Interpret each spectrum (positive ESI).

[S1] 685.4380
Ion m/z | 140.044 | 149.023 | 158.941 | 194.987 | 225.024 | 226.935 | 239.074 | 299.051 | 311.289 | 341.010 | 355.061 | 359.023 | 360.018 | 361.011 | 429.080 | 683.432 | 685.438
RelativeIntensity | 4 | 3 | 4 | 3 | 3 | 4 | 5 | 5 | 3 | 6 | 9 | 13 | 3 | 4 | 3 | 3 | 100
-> The ion is C42H63NaO4P+. Another ion of the same compound would help confirm this. Observed at 532 s.

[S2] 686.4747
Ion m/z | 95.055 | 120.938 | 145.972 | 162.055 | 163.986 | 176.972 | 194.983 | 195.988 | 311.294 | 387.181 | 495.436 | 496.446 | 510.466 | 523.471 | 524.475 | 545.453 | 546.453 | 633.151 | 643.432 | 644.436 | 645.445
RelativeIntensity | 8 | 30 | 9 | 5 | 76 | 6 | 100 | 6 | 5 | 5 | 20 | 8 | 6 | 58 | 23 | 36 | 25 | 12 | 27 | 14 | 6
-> The ion is C35H70NNaO8P+. Observed at 394 s.

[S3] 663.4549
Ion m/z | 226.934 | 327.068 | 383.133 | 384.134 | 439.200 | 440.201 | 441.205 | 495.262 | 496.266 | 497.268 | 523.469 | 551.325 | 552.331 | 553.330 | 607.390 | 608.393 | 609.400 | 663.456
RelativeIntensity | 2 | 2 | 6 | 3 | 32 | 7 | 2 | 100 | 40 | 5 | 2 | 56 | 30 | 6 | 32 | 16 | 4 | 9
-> The ion is C42H64O4P+. This scan alone may not settle the call. Observed at 503 s.

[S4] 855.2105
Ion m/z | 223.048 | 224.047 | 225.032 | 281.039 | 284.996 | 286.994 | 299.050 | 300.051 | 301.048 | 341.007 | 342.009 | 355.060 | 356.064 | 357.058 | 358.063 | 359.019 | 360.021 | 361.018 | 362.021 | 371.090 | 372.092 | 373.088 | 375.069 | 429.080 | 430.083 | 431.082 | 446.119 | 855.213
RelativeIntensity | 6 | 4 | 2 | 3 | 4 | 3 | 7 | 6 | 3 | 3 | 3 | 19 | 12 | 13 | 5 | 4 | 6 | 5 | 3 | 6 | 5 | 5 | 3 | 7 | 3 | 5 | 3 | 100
ann | - | C14H8O3+• | - | - | - | - | - | - | C17H10NaO4+ | - | - | - | - | C16H14NaO8+ | - | - | - | C14H10NaO10+ | - | - | - | - | C16H16NaO9+ | - | - | - | C20H23NaO10+• | C42H40NaO18+ (precursor)
-> Ion formula probably C42H40NaO18+. This scan alone may not settle the call. Estimated probability 0.73. Observed at 457 s.

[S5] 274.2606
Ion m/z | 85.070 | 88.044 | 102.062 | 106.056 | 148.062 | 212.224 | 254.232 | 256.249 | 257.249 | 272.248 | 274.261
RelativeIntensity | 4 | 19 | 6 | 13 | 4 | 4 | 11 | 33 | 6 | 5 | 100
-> Losses from the precursor: H2O to 256.249. No confident formula. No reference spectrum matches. Observed at 559 s.

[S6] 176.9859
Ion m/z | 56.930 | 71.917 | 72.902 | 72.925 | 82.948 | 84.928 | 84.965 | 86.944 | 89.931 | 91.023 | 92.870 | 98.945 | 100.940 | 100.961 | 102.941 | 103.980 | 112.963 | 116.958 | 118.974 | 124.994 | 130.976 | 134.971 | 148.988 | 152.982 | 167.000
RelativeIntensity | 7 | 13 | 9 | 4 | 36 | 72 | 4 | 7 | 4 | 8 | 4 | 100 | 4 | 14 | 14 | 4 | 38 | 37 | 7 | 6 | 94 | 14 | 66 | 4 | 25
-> Likely inorganic or metal-containing ion. Estimated probability 0.80. Observed at 572 s.

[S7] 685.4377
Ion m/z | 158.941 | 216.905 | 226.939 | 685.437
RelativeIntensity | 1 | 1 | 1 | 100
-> The ion is C42H63NaO4P+. Another ion of the same compound would help confirm this. Observed at 496 s.

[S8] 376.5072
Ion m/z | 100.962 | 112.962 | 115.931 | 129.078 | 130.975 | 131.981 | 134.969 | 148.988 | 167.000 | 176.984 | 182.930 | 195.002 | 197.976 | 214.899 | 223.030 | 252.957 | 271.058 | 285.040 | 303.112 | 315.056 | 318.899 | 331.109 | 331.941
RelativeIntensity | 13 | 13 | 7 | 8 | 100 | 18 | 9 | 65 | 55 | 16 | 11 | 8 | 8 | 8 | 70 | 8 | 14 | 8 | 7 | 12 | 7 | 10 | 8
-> Likely inorganic or metal-containing ion. This scan alone may not settle the call. Estimated probability 0.78. Observed at 575 s.

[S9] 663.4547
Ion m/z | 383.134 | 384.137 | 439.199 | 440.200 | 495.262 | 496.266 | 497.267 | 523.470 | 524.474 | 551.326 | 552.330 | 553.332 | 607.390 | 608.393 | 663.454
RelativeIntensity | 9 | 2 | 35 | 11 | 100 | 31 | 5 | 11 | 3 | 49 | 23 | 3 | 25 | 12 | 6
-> The ion is C42H64O4P+. This scan alone may not settle the call. Observed at 437 s.

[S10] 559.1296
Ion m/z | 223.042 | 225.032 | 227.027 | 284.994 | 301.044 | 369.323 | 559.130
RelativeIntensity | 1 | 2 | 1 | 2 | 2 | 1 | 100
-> Ion formula probably C26H25ClN6NaO3S+. This scan alone may not settle the call. Estimated probability 0.69. Observed at 372 s.
Candidates for C26H25ClN6O3S [M+Na]+, with the chance of each: 8% N#CCCN(C1CCCC1)S(=O)(=O)c1ccc(Nc2ncc3c(n2)-c2ccc(Cl)cc2NC(=O)C3)cc1 | 3% [C-]#[N+]CCN(C1CCCC1)S(=O)(=O)c1ccc(Nc2ncc3c(n2)-c2ccc(Cl)cc2NC(=O)C3)cc1 | 89% none of these

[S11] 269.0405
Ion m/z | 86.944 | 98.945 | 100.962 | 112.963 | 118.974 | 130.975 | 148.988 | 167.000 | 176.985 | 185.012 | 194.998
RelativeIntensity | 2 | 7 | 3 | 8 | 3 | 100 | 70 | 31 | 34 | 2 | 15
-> Likely inorganic or metal-containing ion. Estimated probability 0.80. Observed at 573 s.

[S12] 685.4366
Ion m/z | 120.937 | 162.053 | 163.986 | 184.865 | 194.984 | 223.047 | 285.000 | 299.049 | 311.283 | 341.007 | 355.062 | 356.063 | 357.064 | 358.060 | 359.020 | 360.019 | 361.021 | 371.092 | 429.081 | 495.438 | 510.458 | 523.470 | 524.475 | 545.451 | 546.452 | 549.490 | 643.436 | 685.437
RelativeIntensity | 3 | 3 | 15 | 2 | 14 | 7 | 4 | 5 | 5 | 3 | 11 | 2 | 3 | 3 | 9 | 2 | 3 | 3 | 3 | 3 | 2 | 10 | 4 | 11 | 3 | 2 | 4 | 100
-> The ion is C42H63NaO4P+. Another ion of the same compound would help confirm this. Observed at 413 s.

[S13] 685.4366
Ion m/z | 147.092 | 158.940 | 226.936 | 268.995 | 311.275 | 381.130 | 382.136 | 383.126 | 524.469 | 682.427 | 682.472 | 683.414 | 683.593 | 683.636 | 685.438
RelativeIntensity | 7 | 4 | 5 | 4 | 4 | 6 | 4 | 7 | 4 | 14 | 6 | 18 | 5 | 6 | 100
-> The ion is C42H63NaO4P+. Another ion of the same compound would help confirm this. Observed at 475 s.

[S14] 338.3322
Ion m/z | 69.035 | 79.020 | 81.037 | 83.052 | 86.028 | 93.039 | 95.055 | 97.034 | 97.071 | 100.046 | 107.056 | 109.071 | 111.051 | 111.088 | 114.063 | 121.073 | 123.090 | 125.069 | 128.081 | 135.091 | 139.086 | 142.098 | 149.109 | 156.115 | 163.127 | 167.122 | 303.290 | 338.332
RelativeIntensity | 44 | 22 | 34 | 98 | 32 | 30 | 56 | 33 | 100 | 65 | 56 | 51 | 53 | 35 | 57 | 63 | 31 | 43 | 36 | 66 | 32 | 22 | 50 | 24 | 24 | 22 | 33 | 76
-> No confident formula. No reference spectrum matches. Observed at 408 s.

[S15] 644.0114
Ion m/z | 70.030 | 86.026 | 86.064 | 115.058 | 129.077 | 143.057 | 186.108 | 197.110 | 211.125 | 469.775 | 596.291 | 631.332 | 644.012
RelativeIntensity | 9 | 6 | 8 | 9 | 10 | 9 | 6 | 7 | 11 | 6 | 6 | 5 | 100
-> Likely inorganic or metal-containing ion. This scan alone may not settle the call. Estimated probability 0.78. Observed at 576 s.

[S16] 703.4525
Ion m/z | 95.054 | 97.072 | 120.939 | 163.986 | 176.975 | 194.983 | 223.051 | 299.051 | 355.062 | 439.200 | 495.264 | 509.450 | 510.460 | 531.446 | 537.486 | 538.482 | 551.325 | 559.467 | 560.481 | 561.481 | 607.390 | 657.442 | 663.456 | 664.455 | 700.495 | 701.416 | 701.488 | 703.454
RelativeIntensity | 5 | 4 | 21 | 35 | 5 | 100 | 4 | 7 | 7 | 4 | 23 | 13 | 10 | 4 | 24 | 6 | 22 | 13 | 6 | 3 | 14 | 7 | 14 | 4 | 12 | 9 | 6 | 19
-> Ion formula probably C35H69NaO10P+. Observed at 442 s.

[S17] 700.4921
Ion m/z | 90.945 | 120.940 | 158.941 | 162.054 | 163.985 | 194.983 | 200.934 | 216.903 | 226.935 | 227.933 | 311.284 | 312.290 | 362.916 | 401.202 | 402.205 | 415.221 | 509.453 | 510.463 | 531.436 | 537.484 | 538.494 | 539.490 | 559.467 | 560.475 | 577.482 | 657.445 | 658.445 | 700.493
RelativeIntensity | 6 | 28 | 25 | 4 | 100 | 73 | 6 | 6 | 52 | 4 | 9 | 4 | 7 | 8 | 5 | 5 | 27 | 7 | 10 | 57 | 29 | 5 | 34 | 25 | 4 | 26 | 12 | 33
ann | - | - | - | C9H8NO2+ | - | - | - | - | - | - | - | - | - | - | - | C19H37NaO6P+ | C30H62NaO4+ | - | - | C32H66NaO4+ | - | - | - | - | C34H66NaO5+ | C34H67NaO8P+ loss of C2H5N | - | C36H72NNaO8P+ (precursor)
-> Probably PE 31:0, C36H72NO8P, as [M+Na]+. Estimated probability 0.79. Observed at 552 s.

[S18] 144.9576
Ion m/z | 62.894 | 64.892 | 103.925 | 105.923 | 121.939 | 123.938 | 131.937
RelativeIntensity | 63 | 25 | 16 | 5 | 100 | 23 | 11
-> Likely inorganic or metal-containing ion. Estimated probability 0.80. Observed at 555 s.

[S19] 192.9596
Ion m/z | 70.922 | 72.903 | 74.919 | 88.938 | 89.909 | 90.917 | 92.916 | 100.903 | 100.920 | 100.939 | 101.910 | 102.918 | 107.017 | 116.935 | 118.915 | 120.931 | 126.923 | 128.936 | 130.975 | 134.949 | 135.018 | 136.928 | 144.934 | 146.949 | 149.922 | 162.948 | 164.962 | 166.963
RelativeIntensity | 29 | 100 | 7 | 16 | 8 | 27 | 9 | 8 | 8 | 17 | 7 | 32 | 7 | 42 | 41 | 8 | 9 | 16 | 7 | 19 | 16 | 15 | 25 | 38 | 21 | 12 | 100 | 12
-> Likely inorganic or metal-containing ion. Estimated probability 0.80. Observed at 568 s.

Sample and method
Organism or sample type: Staphylococcus sp.
Mass spectrometer: impact HD
Study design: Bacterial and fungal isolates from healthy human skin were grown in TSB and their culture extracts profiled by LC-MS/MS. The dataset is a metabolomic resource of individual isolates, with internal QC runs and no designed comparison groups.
Extract: SPE HLB, 100% MeOH elution
Medium: TSB
Material: culture extract of skin isolate
Setting: human skin isolate
Project: Human Skin Microbiome Isolates
